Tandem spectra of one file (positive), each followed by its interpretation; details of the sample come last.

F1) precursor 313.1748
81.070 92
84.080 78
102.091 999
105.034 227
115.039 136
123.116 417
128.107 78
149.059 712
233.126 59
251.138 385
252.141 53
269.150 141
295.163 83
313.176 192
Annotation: Best ion formula, uncertain: C15H25N2O5+. This scan alone may not settle the call. Eluted at 142 s.
Annotated peaks: 313.176 C15H25N2O5+ precursor; 295.163 C15H23N2O4+ loss of H2O; 269.150 C13H21N2O4+ loss of C2H4O; 251.138 C13H19N2O3+ loss of C2H6O2; 233.126 C13H17N2O2+ loss of C2H8O3; 149.059 C9H9O2+; 128.107 C7H14NO+; 123.116 C9H15+; 115.039 C5H7O3+; 105.034 C7H5O+; 102.091 C5H12NO+; 84.080 C5H10N+; 81.070 C6H9+

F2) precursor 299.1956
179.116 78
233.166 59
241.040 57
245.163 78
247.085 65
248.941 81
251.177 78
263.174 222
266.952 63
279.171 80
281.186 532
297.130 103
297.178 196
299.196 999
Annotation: Neutral losses: 2 H2O to 263.174, 3 H2O to 245.163. Ranked ion formulas (unconfirmed): C15H27N2O4+ 0.86. The first would be C15H26N2O4 as [M+H]+. Assuming C15H27N2O4+: fragment formulas: 281.186 C15H25N2O3+, 263.174 C15H23N2O2+, 251.177 C14H23N2O2+, 245.163 C15H21N2O+, 233.166 C14H21N2O+, 179.116 C10H15N2O+. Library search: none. Eluted at 152 s.

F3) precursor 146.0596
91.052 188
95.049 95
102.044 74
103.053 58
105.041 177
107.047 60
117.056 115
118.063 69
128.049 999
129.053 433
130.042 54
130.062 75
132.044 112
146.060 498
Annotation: Ion formula C9H8NO+; adduct and structure open. This scan alone may not settle the call. Eluted at 154 s.
Annotated peaks: 146.060 C9H8NO+ precursor; 132.044 C8H6NO+ loss of CH2; 128.049 C9H6N+ loss of H2O; 118.063 C8H8N+ loss of CO; 103.053 C8H7+ loss of HNCO; 91.052 C7H7+ loss of C2HNO

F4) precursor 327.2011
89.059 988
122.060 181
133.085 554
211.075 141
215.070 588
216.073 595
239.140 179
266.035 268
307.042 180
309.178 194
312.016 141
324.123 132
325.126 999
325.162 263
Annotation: Best ion formula, uncertain: C14H31O8+. Much of the strong signal is not assigned to this ion. Eluted at 156 s.

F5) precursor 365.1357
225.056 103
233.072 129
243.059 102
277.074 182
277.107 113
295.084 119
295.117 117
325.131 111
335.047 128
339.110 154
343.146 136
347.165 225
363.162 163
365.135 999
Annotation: Best ion formula, uncertain: C20H22NaO5+. Another ion of the same compound would help confirm this. Much of the strong signal is not assigned to this ion. Eluted at 161 s.

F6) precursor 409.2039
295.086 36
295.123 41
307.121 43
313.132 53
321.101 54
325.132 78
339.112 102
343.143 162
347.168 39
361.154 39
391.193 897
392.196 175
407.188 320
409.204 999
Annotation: Neutral losses: H2O to 391.193. Ranked ion formulas (unconfirmed): C23H26FN4O2+ 0.72; C26H25N4O+ 0.18. The first would be C23H25FN4O2 as [M+H]+. Assuming C23H26FN4O2+: main product ions: 391.193 C23H24FN4O+, 347.168 C21H20FN4+, 325.132 C19H18FN2O2+, 321.101 C19H14FN2O2+, 295.086 C17H12FN2O2+. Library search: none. Eluted at 161 s.

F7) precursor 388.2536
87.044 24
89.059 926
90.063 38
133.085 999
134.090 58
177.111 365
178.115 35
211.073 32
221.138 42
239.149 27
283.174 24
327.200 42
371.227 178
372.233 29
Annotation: Likely Octaethylene glycol, OCCOCCOCCOCCOCCOCCOCCOCCO (C16H34O9, [M+NH4]+). Likely class: Organooxygen compounds. Eluted at 168 s.
Structure candidates for C16H34O9 [M+NH4]+, most likely first: Octaethylene glycol, OCCOCCOCCOCCOCCOCCOCCOCCO 0.89; other 0.11
Annotated peaks: 371.227 C16H35O9+ loss of NH3; 327.200 C14H31O8+ loss of C2H7NO; 177.111 C8H17O4+; 133.085 C6H13O3+; 89.059 C4H9O2+

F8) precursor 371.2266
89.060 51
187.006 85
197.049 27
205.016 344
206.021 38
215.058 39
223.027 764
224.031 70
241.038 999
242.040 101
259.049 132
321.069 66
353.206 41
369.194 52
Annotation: Best ion formula, uncertain: C16H35O9+. This scan alone may not settle the call. Much of the strong signal is not assigned to this ion. Eluted at 171 s.

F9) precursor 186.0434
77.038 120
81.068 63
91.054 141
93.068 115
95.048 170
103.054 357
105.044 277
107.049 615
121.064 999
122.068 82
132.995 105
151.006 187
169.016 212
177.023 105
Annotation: Neutral losses: NH3 to 169.016, H2O + NH3 to 151.006. Formula: undetermined. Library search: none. Eluted at 174 s.

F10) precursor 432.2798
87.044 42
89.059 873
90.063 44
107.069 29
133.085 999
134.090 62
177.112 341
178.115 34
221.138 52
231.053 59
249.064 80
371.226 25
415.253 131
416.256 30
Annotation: Likely Nonaethylene glycol, OCCOCCOCCOCCOCCOCCOCCOCCOCCO (C18H38O10, [M+NH4]+). Likely class: Organooxygen compounds. Eluted at 177 s.
Structure candidates for C18H38O10 [M+NH4]+, most likely first: Nonaethylene glycol, OCCOCCOCCOCCOCCOCCOCCOCCOCCO 0.87; other 0.13
Annotated peaks: 415.253 C18H39O10+ loss of NH3; 221.138 C10H21O5+; 177.112 C8H17O4+; 133.085 C6H13O3+; 89.059 C4H9O2+; 87.044 C4H7O2+

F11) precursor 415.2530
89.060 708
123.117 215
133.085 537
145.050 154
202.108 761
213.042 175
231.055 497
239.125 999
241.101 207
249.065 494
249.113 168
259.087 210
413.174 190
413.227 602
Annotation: Ion formula C18H39O10+; adduct and structure open. This scan alone may not settle the call. Much of the strong signal is not assigned to this ion. Eluted at 179 s.

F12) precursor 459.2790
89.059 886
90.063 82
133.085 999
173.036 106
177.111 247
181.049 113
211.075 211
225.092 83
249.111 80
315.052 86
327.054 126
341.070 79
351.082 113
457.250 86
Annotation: Likely decaethylene glycol, OCCOCCOCCOCCOCCOCCOCCOCCOCCOCCO (C20H42O11, [M+H]+). Likely class: Organooxygen compounds. Eluted at 186 s.
Structure candidates for C20H42O11 [M+H]+, most likely first: decaethylene glycol, OCCOCCOCCOCCOCCOCCOCCOCCOCCOCCO 0.82; other 0.18
Annotated peaks: 249.111 C14H17O4+; 225.092 C15H13O2+; 211.075 C14H11O2+; 181.049 C9H9O4+; 177.111 C8H17O4+; 133.085 C6H13O3+; 89.059 C4H9O2+

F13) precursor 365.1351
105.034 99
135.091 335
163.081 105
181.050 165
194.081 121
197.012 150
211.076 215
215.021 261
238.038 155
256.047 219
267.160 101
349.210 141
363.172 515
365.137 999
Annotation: Best ion formula, uncertain: C20H22NaO5+. Another ion of the same compound would help confirm this. Much of the strong signal is not assigned to this ion. Eluted at 189 s.

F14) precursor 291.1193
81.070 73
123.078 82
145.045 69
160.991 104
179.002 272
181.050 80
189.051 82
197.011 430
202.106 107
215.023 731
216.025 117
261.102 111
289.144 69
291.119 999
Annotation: Best ion formula, uncertain: C14H20NaO5+. This scan alone may not settle the call. Much of the strong signal is not assigned to this ion. Eluted at 189 s.

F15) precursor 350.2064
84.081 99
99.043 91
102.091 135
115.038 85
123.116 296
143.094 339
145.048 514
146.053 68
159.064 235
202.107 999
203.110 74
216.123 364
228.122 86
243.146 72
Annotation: Best ion formula, uncertain: C18H28N3O4+. The call may need more than this one scan. Eluted at 190 s.
Annotated peaks: 228.122 C11H18NO4+; 216.123 C10H18NO4+; 202.107 C9H16NO4+; 159.064 C7H11O4+; 145.048 C6H9O4+; 123.116 C9H15+; 115.038 C5H7O3+; 102.091 C5H12NO+; 99.043 C5H7O2+; 84.081 C5H10N+

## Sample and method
Organism: Homo sapiens
MS platform: impact
Study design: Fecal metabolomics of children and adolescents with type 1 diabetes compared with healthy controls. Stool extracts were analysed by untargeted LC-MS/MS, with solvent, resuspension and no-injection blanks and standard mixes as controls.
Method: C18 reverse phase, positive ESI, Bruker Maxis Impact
Clinical group: healthy
Material: feces
Extract: methanol-water (1:1)
Title: SEED Grants - - Fecal
